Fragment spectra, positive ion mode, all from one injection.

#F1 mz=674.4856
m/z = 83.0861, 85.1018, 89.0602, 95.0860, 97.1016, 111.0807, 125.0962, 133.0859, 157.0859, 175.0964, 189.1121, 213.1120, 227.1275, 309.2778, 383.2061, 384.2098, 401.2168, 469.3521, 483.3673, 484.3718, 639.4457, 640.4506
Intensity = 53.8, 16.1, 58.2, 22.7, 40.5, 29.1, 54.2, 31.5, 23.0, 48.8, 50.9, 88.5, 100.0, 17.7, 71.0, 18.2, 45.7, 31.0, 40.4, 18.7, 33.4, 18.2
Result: Best ion formula, uncertain: C36H68NO10+. RT = 5.9 min.
Assigned peaks: 83.0861 C6H11+ | 85.1018 C6H13+ | 95.0860 C7H11+ | 97.1016 C7H13+ | 111.0807 C7H11O+ | 157.0859 C8H13O3+ | 175.0964 C8H15O4+ | 189.1121 C9H17O4+ | 213.1120 C11H17O4+ | 227.1275 C12H19O4+ | 309.2778 C20H37O2+ | 401.2168 C20H33O8+ | 469.3521 C27H49O6+ | 483.3673 C28H51O6+ | 639.4457 C36H63O9+ loss of H2O + NH3

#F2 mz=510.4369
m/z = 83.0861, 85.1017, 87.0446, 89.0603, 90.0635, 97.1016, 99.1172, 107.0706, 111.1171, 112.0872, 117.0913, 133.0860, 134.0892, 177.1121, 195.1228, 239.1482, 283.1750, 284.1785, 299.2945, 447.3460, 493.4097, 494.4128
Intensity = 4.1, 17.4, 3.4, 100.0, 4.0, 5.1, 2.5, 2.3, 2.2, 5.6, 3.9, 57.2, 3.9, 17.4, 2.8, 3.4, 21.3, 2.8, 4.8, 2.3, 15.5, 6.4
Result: Tentatively CCCCCCCCCCCCCCCOCCOCCOCCOCCOCCOCCO or a related isomer (C27H56O7, [M+NH4]+). Confidence 0.51. RT = 5.9 min.
Candidates for C27H56O7 [M+NH4]+, with the chance of each: CCCCCCCCCCCCCCCOCCOCCOCCOCCOCCOCCO 0.51 | something else 0.49
Assigned peaks: 83.0861 C6H11+ | 85.1017 C6H13+ | 97.1016 C7H13+ | 283.1750 C12H27O7+ | 493.4097 C27H57O7+ loss of NH3

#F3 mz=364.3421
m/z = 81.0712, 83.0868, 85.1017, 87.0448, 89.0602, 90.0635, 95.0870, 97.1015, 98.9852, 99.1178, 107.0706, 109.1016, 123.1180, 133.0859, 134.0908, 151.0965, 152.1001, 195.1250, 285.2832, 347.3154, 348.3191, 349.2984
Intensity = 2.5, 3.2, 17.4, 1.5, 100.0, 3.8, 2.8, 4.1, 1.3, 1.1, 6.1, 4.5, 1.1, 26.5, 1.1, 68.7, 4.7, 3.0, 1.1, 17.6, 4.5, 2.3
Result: Tentatively 2-[2-(2-tetradecoxyethoxy)ethoxy]ethanol, CCCCCCCCCCCCCCOCCOCCOCCO or a related isomer (C20H42O4, [M+NH4]+). Confidence 0.61. RT = 6.0 min.
Candidates for C20H42O4 [M+NH4]+, with the chance of each: 2-[2-(2-tetradecoxyethoxy)ethoxy]ethanol, CCCCCCCCCCCCCCOCCOCCOCCO 0.61 | something else 0.39
Assigned peaks: 85.1017 C6H13+ | 97.1015 C7H13+ | 107.0706 C4H11O3+ | 109.1016 C8H13+ | 151.0965 C6H15O4+ | 347.3154 C20H43O4+ loss of NH3

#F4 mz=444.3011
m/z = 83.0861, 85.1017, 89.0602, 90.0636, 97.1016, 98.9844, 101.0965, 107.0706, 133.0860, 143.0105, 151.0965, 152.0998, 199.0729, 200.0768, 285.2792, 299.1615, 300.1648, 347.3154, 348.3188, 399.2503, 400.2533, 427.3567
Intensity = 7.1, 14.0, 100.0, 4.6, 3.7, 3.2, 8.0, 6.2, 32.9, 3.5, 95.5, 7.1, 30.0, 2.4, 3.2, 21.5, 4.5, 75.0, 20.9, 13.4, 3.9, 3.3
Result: Best ion formula, uncertain: C20H46NO7S+. This scan alone may not settle the call. Confidence 0.70. RT = 6.0 min.
Candidates for C20H42O7S [M+NH4]+, with the chance of each: 2-[2-(2-tetradecoxyethoxy)ethoxy]ethyl hydrogen sulfate, CCCCCCCCCCCCCCOCCOCCOCCOS(=O)(=O)O 0.44 | something else 0.56
Assigned peaks: 83.0861 C6H11+ | 85.1017 C6H13+ | 89.0602 C4H9O2+ | 101.0965 C6H13O+ | 107.0706 C4H11O3+ | 133.0860 C6H13O3+ | 151.0965 C6H15O4+ | 347.3154 C20H43O4+ loss of H3NO3S

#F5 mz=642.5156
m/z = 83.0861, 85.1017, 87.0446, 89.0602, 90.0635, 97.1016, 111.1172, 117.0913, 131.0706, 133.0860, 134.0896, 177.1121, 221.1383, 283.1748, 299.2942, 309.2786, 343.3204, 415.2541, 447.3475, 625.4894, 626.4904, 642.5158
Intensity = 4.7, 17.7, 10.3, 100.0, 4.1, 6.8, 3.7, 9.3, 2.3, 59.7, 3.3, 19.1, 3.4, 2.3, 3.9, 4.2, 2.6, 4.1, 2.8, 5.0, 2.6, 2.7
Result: Tentatively CCCCCCCCCCCCCCCOCCOCCOCCOCCOCCOCCOCCOCCOCCO or a related isomer (C33H68O10, [M+NH4]+). Class: Organooxygen compounds. Confidence 0.52. RT = 5.9 min.
Candidates for C33H68O10 [M+NH4]+, with the chance of each: CCCCCCCCCCCCCCCOCCOCCOCCOCCOCCOCCOCCOCCOCCO 0.52 | something else 0.48
Assigned peaks: 83.0861 C6H11+ | 85.1017 C6H13+ | 87.0446 C4H7O2+ | 89.0602 C4H9O2+ | 97.1016 C7H13+ | 117.0913 C6H13O2+ | 133.0860 C6H13O3+ | 177.1121 C8H17O4+ | 309.2786 C20H37O2+ | 415.2541 C18H39O10+ | 625.4894 C33H69O10+ loss of NH3 | 642.5158 C33H72NO10+ (precursor)

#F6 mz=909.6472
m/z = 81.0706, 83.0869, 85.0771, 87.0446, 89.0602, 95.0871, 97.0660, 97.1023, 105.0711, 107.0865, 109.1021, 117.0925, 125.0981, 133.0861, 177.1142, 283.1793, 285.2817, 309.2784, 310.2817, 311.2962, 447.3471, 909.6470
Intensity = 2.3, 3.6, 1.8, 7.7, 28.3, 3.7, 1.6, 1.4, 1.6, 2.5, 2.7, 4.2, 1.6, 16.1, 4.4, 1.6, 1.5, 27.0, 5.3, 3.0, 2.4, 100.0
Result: Ion C46H94NaO15+, likely [M+Na]+ of C46H94O15; structure open. This ion alone may not settle the call. Confidence 0.82. RT = 5.9 min.
Assigned peaks: 81.0706 C6H9+ | 87.0446 C4H7O2+ | 89.0602 C4H9O2+ | 107.0865 C8H11+ | 109.1021 C8H13+ | 133.0861 C6H13O3+ | 309.2784 C20H37O2+ | 447.3471 C28H47O4+ | 909.6470 C46H94NaO15+ (precursor)

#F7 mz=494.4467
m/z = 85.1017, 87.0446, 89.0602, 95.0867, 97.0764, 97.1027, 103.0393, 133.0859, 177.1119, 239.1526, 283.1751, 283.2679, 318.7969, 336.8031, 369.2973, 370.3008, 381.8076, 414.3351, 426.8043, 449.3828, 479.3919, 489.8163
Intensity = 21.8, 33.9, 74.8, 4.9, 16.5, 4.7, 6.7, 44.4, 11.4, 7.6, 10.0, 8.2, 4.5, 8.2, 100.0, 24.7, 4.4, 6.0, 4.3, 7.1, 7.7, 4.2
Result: Small ions: 133.0859 C6H13O3+, 103.0393 C4H7O3+, 97.0764 C5H9N2+, 89.0602 C4H9O2+, 87.0446 C4H7O2+, 85.1017 C6H13+. Often a marker: 133.0859 (polyethylene glycol unit), 89.0602 (polyethylene glycol unit); isomers are possible. Formula: undetermined. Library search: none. RT = 5.9 min

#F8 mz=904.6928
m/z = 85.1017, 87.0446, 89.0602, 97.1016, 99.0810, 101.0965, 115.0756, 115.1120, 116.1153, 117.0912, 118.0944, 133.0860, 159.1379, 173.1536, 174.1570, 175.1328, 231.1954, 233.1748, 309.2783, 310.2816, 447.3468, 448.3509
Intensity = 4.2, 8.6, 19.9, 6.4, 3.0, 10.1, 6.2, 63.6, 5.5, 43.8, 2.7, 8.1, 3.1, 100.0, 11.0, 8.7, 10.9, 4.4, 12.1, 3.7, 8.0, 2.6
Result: Best ion formula, uncertain: C46H98NO15+. Confidence 0.66. RT = 5.9 min.
Candidates for C46H94O15 [M+NH4]+, with the chance of each: CCCCOCC(C)OCC(C)OCC(C)OCC(C)OCC(C)OCC(C)OCC(C)OCC(C)OCC(C)OCC(C)OCC(C)OCC(C)OCC(C)OCC(C)O 0.43 | CCCCOC(C)COC(C)COC(C)COC(C)COC(C)COC(C)COC(C)COC(C)COC(C)COC(C)COC(C)COC(C)COC(C)COC(C)CO 0.09 | something else 0.48
Assigned peaks: 85.1017 C6H13+ | 87.0446 C4H7O2+ | 89.0602 C4H9O2+ | 97.1016 C7H13+ | 101.0965 C6H13O+ | 115.0756 C6H11O2+ | 115.1120 C7H15O+ | 117.0912 C6H13O2+ | 133.0860 C6H13O3+ | 173.1536 C10H21O2+ | 175.1328 C9H19O3+ | 231.1954 C13H27O3+ | 233.1748 C12H25O4+ | 309.2783 C20H37O2+ | 447.3468 C28H47O4+

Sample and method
Listed for the study as a whole: Homo sapiens, environmental samples
Mass spectrometer: Orbitrap (Q-Exactive)
Study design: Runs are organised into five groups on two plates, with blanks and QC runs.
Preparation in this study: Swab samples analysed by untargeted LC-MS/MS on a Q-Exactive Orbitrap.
Material: swab
